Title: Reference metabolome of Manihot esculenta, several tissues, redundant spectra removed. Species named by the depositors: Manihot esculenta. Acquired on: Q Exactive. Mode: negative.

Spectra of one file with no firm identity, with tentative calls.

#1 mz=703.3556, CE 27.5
{"mz_values": [55.0188,59.0139,71.0138,73.0295,83.0139,85.0295,89.0244,99.0088,101.0244,113.0244,161.0454,341.0883,481.2803,643.3347,644.3417,665.3909,666.3932,667.4003,703.3657], "intensity_values": [4,67,31,9,6,16,11,4,27,16,9,3,7,100,7,26,3,8,7], "assignment": ["C3H3O-","C2H3O2-","C3H3O2-","C3H5O2-","C4H3O2-","C4H5O2-","C3H5O3-","C4H3O3-","C4H5O3-","C5H5O3-","C6H9O5-","","C26H41O8-","C32H51O13- (loss of C2H4O2)","","","","",""]}
Likely formula C32H52O13 ([M+CH3COO]-, ion C34H55O15-).

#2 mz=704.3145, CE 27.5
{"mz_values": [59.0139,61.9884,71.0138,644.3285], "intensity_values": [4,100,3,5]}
Ranked ion formulas (unconfirmed): C32H50NO16- (92% of fragment height).

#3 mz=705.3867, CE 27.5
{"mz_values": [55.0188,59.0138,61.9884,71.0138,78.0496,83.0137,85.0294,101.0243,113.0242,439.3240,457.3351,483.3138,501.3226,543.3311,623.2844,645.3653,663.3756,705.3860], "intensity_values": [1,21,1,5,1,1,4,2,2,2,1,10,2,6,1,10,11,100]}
Precursor loses C2H2O to 663.3756, C2H4O2 to 645.3653. Fragments with one fitting formula: 113.0242 C5H5O3-, 101.0243 C4H5O3-, 85.0294 C4H5O2-, 83.0137 C4H3O2-, 71.0138 C3H3O2-, 59.0138 C2H3O2-, 55.0188 C3H3O-.

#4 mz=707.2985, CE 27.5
{"mz_values": [55.0188,59.0139,71.0138,73.0294,83.0139,85.0295,89.0244,99.0088,101.0244,113.0245,161.0455,221.1033,353.1456], "intensity_values": [3,23,29,17,7,16,8,7,36,14,12,48,100], "assignment": ["","C2H3O2-","C3H3O2-","C3H5O2-","C4H3O2-","C4H5O2-","C3H5O3-","C4H3O3-","C4H5O3-","C5H5O3-","C6H9O5-","C9H17O6-","C14H25O10-"]}
Ion formula probably C28H51O20-.

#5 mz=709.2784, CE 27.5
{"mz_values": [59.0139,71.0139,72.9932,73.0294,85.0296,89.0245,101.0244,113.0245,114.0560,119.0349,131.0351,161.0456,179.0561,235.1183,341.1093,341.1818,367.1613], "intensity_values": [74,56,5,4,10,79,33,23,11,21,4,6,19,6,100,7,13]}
Ranked ion formulas (unconfirmed): C28H45N4O17- (100% of fragment height). If C28H45N4O17-: fragment formulas: 235.1183 C10H19O6-, 161.0456 C6H9O5-, 119.0349 C4H7O4-, 114.0560 C5H8NO2-, 113.0245 C5H5O3-, 101.0244 C4H5O3-, 89.0245 C3H5O3-, 85.0296 C4H5O2-, 73.0294 C3H5O2-, 72.9932 C2HO3-, 71.0139 C3H3O2-, 59.0139 C2H3O2-.

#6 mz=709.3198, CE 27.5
{"mz_values": [59.0138,70.0297,71.0138,72.0091,74.0247,96.0091,99.0087,109.0169,110.0248,114.0197,116.0506,128.0352,130.0664,142.0663,157.0772,159.0926,173.0821,186.0563,197.0719,203.0828,213.1035,215.0829,239.0822,257.0943,283.0726,301.0833,319.0939], "intensity_values": [6,8,8,27,9,4,3,53,69,9,48,4,4,16,9,9,4,6,4,100,6,13,3,5,60,44,84], "assignment": ["C2H3O2-","C3H4NO-","C3H3O2-","C2H2NO2-","C2H4NO2-","C4H2NO2-","","C5H3NO2-•","C5H4NO2-","C4H4NO3-","C8H6N-","C5H6NO3-","","C10H8N-","C10H9N2-","C10H11N2-","","C11H8NO2-","","C11H11N2O2-","C13H13N2O-","C12H11N2O2-","","","","",""]}
Ion formula probably C35H45N6O10-.

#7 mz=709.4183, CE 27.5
{"mz_values": [59.0139,89.0244,487.3434,488.3477], "intensity_values": [23,4,100,5], "assignment": ["C2H3O2-","","C30H47O5-",""]}
[M+CH3COO]- of C36H58O10; a weak lead is Rosamultin, CC1CCC2(C(=O)OC3OC(CO)C(O)C(O)C3O)CCC3(C)C(=CCC4C5(C)CC(O)C(O)C(C)(C)C5CCC43C)C2C1(C)O or something close to it. Class: Prenol lipids.
Structure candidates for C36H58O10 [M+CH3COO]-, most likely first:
  0.19 Pedunculoside, CC1CCC2(C(=O)OC3OC(CO)C(O)C(O)C3O)CCC3(C)C(=CCC4C5(C)CCC(O)C(C)(CO)C5CCC43C)C2C1(C)O
  0.17 Arjunglucoside II, CC1(C)CCC2(C(=O)OC3OC(CO)C(O)C(O)C3O)CCC3(C)C(=CCC4C5(C)CC(O)C(O)C(C)(CO)C5CCC43C)C2C1
  0.09 Rosamultin, CC1CCC2(C(=O)OC3OC(CO)C(O)C(O)C3O)CCC3(C)C(=CCC4C5(C)CC(O)C(O)C(C)(C)C5CCC43C)C2C1(C)O
  0.06 CC1(C)CCC2(C(=O)OC3OC(CO)C(O)C(O)C3O)CCC3(C)C(=CCC4C5(C)CC(O)C(O)C(C)(C)C5CCC43C)C2C1O
  0.03 CC1(C)CCC2(C(=O)OC3OC(CO)C(O)C(O)C3O)CCC3(C)C(=CCC4C5(C)CCC(O)C(C)(CO)C5CCC43C)C2C1O
  0.46 none of these

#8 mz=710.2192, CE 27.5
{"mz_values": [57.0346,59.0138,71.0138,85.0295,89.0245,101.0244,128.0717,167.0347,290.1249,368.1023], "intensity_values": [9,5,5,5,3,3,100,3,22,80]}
Fragments with one fitting formula: 128.0717 C6H10NO2-, 59.0138 C2H3O2-, 57.0346 C3H5O-. Ranked ion formulas (unconfirmed): C34H36N3O14- (95% of fragment height).

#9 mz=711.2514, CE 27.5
{"mz_values": [59.0139,71.0139,73.0296,85.0297,89.0245,99.0088,101.0244,113.0245,131.0350,143.0352,149.0456,161.0453,191.0562,221.0668,251.0774,293.0874,311.0988], "intensity_values": [57,40,15,4,100,29,30,6,10,3,50,3,16,8,5,3,8], "assignment": ["C2H3O2-","C3H3O2-","C3H5O2-","C4H5O2-","C3H5O3-","C4H3O3-","C4H5O3-","C5H5O3-","C5H7O4-","","C5H9O5-","","C7H11O6-","C8H13O7-","C9H15O8-","","C11H19O10-"]}
Likely formula C32H42O15 ([M+HCOO]-, ion C33H43O17-).

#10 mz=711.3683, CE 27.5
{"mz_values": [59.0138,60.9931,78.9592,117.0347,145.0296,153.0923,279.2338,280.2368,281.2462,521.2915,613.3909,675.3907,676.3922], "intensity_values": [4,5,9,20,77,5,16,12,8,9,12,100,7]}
Precursor loses HCl to 675.3907, H3PO4 to 613.3909. Fragments with one fitting formula: 153.0923 C9H13O2-.

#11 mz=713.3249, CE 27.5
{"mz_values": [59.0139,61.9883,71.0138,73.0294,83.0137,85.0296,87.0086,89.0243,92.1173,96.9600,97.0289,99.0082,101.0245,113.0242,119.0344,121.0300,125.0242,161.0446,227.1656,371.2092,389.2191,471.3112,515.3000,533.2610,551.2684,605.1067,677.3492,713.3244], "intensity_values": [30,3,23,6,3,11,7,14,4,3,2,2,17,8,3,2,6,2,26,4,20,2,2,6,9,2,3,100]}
Precursor loses C6H12O6 to 533.2610, C12H20O10 to 389.2191. Fragments with one fitting formula: 125.0242 C6H5O3-, 113.0242 C5H5O3-, 101.0245 C4H5O3-, 99.0082 C4H3O3-, 89.0243 C3H5O3-, 87.0086 C3H3O3-, 85.0296 C4H5O2-, 83.0137 C4H3O2-, 73.0294 C3H5O2-, 71.0138 C3H3O2-, 59.0139 C2H3O2-.

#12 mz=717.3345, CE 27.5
{"mz_values": [55.0189,57.0345,59.0140,71.0139,73.0295,83.0139,85.0295,87.0084,89.0244,95.0138,99.0087,101.0244,113.0245,119.0350,159.0301,161.0454,331.1920,333.2062,495.2604,657.3140,658.3199], "intensity_values": [4,3,63,46,11,7,21,7,21,5,4,30,23,8,5,10,8,6,11,100,10], "assignment": ["C3H3O-","","C2H3O2-","C3H3O2-","C3H5O2-","C4H3O2-","C4H5O2-","C3H3O3-","C3H5O3-","C5H3O2-","C4H3O3-","C4H5O3-","C5H5O3-","C4H7O4-","C6H7O5-","C6H9O5-","C20H27O4-","C20H29O4-","C26H39O9-","C32H49O14- (loss of C2H4O2)",""]}
Likely formula C32H50O14 ([M+CH3COO]-, ion C34H53O16-).

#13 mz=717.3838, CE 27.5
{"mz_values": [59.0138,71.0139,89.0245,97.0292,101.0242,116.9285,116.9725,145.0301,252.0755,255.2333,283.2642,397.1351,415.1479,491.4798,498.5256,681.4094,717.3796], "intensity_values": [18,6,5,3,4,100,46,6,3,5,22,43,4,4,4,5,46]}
Fragments with one fitting formula: 71.0139 C3H3O2-, 59.0138 C2H3O2-.

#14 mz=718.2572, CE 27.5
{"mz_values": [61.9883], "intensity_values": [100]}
Ion formula probably C38H42Cl2N5O5-.

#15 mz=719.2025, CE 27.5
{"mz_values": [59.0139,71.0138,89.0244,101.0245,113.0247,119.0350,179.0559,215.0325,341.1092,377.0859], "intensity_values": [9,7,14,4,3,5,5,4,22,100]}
Ranked ion formulas (unconfirmed): C30H39O20- (95% of fragment height); C43H31N2O9- (95% of fragment height). The first would be C30H40O20 as [M-H]-. If C30H39O20-: assigned ions: 377.0859 C18H17O9-, 341.1092 C12H21O11-, 179.0559 C6H11O6-, 119.0350 C4H7O4-, 101.0245 C4H5O3-, 89.0244 C3H5O3-, 71.0138 C3H3O2-, 59.0139 C2H3O2-.
